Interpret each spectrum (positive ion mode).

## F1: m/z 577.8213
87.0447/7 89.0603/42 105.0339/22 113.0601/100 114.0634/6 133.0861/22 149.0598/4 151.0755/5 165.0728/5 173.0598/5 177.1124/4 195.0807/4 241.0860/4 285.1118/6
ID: Fragments with one fitting formula: 113.0601 C6H9O2+, 89.0603 C4H9O2+, 87.0447 C4H7O2+. Often a marker: 89.0603 (polyethylene glycol unit); isomers are possible. It comes off at 15.8 min.

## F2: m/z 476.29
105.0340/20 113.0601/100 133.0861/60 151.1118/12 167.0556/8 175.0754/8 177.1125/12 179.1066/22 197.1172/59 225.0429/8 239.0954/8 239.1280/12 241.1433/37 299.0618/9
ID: Fragments with one fitting formula: 113.0601 C6H9O2+. It comes off at 15.6 min.

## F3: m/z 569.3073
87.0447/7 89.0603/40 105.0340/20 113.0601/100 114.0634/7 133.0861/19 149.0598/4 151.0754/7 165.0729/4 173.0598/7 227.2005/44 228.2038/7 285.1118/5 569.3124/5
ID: Fragments with one fitting formula: 113.0601 C6H9O2+, 89.0603 C4H9O2+, 87.0447 C4H7O2+. Often a marker: 89.0603 (polyethylene glycol unit); isomers are possible. It comes off at 15.8 min.

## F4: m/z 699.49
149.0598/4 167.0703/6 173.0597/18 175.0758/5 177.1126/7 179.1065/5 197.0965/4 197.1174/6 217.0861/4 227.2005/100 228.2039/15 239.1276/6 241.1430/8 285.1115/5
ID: No annotation. It comes off at 15.5 min.

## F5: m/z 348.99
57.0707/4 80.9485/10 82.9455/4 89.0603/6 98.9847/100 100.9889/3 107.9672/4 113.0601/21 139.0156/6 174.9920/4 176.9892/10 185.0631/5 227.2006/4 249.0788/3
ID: Fragments with one fitting formula: 113.0601 C6H9O2+, 89.0603 C4H9O2+. It comes off at 15.8 min.

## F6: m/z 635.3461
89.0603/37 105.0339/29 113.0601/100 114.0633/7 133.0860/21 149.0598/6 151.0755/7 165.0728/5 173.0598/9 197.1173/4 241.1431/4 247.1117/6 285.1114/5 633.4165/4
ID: Fragments with one fitting formula: 113.0601 C6H9O2+, 89.0603 C4H9O2+. Often a marker: 89.0603 (polyethylene glycol unit); isomers are possible. It comes off at 15.7 min.

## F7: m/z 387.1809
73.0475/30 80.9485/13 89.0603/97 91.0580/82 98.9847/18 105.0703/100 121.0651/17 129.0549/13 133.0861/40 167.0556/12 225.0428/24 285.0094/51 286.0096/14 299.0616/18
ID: Fragments with one fitting formula: 129.0549 C6H9O3+, 121.0651 C8H9O+, 105.0703 C8H9+, 89.0603 C4H9O2+. Often a marker: 89.0603 (polyethylene glycol unit); isomers are possible. It comes off at 15.6 min.

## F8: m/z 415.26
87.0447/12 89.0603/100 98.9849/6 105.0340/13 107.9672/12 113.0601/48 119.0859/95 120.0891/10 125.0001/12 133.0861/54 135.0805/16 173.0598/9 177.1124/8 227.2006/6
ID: Fragments with one fitting formula: 119.0859 C9H11+, 113.0601 C6H9O2+, 89.0603 C4H9O2+, 87.0447 C4H7O2+. Often a marker: 89.0603 (polyethylene glycol unit); isomers are possible. It comes off at 15.6 min.

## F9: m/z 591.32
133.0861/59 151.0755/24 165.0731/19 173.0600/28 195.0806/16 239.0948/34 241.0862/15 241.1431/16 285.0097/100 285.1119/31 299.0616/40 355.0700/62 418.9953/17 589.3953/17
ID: Unassigned. It comes off at 15.8 min.

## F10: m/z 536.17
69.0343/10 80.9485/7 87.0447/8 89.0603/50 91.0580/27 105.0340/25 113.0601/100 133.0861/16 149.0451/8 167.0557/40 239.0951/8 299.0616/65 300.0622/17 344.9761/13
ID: Reads as siloxane background ion. A better scan would help confirm this. It comes off at 15.8 min.

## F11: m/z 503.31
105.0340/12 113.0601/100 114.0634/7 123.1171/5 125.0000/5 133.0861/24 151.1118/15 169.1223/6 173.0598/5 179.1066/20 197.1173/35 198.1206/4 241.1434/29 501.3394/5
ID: Fragments with one fitting formula: 123.1171 C9H15+, 113.0601 C6H9O2+. It comes off at 15.5 min.

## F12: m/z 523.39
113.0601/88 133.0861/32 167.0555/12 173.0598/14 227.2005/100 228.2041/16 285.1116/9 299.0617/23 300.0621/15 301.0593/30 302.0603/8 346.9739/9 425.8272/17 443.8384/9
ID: Fragments with one fitting formula: 113.0601 C6H9O2+. It comes off at 15.8 min.

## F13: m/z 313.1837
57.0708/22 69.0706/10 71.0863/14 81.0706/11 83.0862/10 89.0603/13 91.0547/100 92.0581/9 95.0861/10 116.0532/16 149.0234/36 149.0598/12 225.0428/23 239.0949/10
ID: Fragments with one fitting formula: 95.0861 C7H11+, 91.0547 C7H7+, 89.0603 C4H9O2+, 83.0862 C6H11+, 81.0706 C6H9+, 71.0863 C5H11+, 69.0706 C5H9+. Often a marker: 91.0547 (benzyl or tropylium); isomers are possible. It comes off at 15.8 min.

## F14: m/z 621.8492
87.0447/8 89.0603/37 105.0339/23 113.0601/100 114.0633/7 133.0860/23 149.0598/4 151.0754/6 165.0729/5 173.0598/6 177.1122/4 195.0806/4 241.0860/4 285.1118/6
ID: Fragments with one fitting formula: 113.0601 C6H9O2+, 89.0603 C4H9O2+, 87.0447 C4H7O2+. Often a marker: 89.0603 (polyethylene glycol unit); isomers are possible. It comes off at 15.7 min.

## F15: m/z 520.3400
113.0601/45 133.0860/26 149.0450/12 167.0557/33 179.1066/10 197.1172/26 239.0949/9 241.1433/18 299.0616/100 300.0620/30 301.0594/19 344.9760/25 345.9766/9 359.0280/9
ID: Reads as siloxane background ion. It comes off at 15.6 min.

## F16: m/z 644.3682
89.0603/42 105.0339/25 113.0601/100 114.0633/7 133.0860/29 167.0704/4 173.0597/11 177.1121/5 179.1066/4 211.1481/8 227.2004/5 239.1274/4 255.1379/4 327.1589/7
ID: Fragments with one fitting formula: 113.0601 C6H9O2+, 89.0603 C4H9O2+. Often a marker: 89.0603 (polyethylene glycol unit); isomers are possible. It comes off at 15.6 min.

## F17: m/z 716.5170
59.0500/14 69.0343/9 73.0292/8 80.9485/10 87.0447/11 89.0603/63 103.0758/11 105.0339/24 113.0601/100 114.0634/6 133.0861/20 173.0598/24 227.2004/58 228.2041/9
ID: Fragments with one fitting formula: 113.0601 C6H9O2+, 103.0758 C5H11O2+, 89.0603 C4H9O2+, 87.0447 C4H7O2+, 73.0292 C3H5O2+, 69.0343 C4H5O+, 59.0500 C3H7O+. Often a marker: 89.0603 (polyethylene glycol unit); isomers are possible. It comes off at 15.8 min.

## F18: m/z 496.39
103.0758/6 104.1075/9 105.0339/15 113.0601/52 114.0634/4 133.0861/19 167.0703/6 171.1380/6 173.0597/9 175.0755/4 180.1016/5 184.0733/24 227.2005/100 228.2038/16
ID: Fragments with one fitting formula: 113.0601 C6H9O2+, 104.1075 C5H14NO+, 103.0758 C5H11O2+. It comes off at 15.5 min.

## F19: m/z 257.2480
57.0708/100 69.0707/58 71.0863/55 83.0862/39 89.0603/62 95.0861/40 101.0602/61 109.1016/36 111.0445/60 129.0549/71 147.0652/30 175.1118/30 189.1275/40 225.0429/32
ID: Fragments with one fitting formula: 101.0602 C5H9O2+, 89.0603 C4H9O2+, 83.0862 C6H11+, 71.0863 C5H11+, 69.0707 C5H9+. Often a marker: 89.0603 (polyethylene glycol unit); isomers are possible. It comes off at 15.8 min.

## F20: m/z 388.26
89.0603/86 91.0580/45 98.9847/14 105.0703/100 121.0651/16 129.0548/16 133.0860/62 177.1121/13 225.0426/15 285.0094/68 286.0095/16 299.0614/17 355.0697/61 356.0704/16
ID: Fragments with one fitting formula: 129.0548 C6H9O3+, 121.0651 C8H9O+, 105.0703 C8H9+, 89.0603 C4H9O2+. Often a marker: 89.0603 (polyethylene glycol unit); isomers are possible. It comes off at 15.8 min.

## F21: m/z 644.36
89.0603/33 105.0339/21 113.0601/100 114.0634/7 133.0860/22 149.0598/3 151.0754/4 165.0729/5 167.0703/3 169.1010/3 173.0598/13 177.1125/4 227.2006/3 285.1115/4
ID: Fragments with one fitting formula: 113.0601 C6H9O2+, 89.0603 C4H9O2+. Often a marker: 89.0603 (polyethylene glycol unit); isomers are possible. It comes off at 15.8 min.

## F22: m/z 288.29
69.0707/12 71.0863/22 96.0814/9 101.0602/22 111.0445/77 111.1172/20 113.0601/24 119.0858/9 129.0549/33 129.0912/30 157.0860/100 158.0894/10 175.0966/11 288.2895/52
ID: Fragments with one fitting formula: 71.0863 C5H11+, 69.0707 C5H9+. It comes off at 15.8 min.

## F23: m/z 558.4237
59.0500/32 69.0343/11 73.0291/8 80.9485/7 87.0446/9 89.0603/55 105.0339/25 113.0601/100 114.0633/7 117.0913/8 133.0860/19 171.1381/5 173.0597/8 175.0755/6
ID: Fragments with one fitting formula: 117.0913 C6H13O2+, 113.0601 C6H9O2+, 89.0603 C4H9O2+, 87.0446 C4H7O2+, 73.0291 C3H5O2+, 69.0343 C4H5O+, 59.0500 C3H7O+. Often a marker: 89.0603 (polyethylene glycol unit); isomers are possible. It comes off at 15.6 min.

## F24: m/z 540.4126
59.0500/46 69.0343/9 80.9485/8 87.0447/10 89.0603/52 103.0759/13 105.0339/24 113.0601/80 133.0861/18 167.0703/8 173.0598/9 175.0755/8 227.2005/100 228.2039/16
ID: Fragments with one fitting formula: 113.0601 C6H9O2+, 103.0759 C5H11O2+, 89.0603 C4H9O2+, 87.0447 C4H7O2+, 69.0343 C4H5O+, 59.0500 C3H7O+. Often a marker: 89.0603 (polyethylene glycol unit); isomers are possible. It comes off at 15.6 min.

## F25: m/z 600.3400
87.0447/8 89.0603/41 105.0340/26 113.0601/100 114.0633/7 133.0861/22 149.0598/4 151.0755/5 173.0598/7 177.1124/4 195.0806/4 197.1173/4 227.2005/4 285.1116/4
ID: Fragments with one fitting formula: 113.0601 C6H9O2+, 89.0603 C4H9O2+, 87.0447 C4H7O2+. Often a marker: 89.0603 (polyethylene glycol unit); isomers are possible. It comes off at 15.7 min.

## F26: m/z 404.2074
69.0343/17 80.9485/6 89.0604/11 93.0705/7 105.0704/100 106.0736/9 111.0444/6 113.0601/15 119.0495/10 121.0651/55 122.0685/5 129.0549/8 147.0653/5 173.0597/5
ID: Fragments with one fitting formula: 129.0549 C6H9O3+, 121.0651 C8H9O+, 113.0601 C6H9O2+, 111.0444 C6H7O2+, 105.0704 C8H9+, 93.0705 C7H9+, 89.0604 C4H9O2+, 69.0343 C4H5O+. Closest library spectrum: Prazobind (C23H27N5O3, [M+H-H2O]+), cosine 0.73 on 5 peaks; too weak to name it. It comes off at 15.8 min.

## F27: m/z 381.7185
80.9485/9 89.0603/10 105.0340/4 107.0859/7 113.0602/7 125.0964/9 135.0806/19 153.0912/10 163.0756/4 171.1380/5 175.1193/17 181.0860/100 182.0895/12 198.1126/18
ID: Fragments with one fitting formula: 135.0806 C9H11O+, 125.0964 C8H13O+, 113.0602 C6H9O2+, 107.0859 C8H11+, 89.0603 C4H9O2+. It comes off at 15.8 min.

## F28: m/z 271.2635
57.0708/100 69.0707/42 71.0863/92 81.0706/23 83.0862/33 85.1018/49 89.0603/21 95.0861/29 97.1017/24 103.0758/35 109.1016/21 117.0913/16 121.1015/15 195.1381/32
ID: Fragments with one fitting formula: 117.0913 C6H13O2+, 103.0758 C5H11O2+, 97.1017 C7H13+, 89.0603 C4H9O2+, 85.1018 C6H13+, 83.0862 C6H11+, 71.0863 C5H11+, 69.0707 C5H9+. Often a marker: 89.0603 (polyethylene glycol unit); isomers are possible. It comes off at 15.6 min.

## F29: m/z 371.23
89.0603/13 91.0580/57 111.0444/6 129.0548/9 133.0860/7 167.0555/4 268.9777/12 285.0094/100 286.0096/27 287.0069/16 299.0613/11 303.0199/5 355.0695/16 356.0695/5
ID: Reads as siloxane background ion. It comes off at 15.7 min.

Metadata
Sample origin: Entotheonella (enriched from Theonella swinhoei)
MS platform: Q Exactive
Study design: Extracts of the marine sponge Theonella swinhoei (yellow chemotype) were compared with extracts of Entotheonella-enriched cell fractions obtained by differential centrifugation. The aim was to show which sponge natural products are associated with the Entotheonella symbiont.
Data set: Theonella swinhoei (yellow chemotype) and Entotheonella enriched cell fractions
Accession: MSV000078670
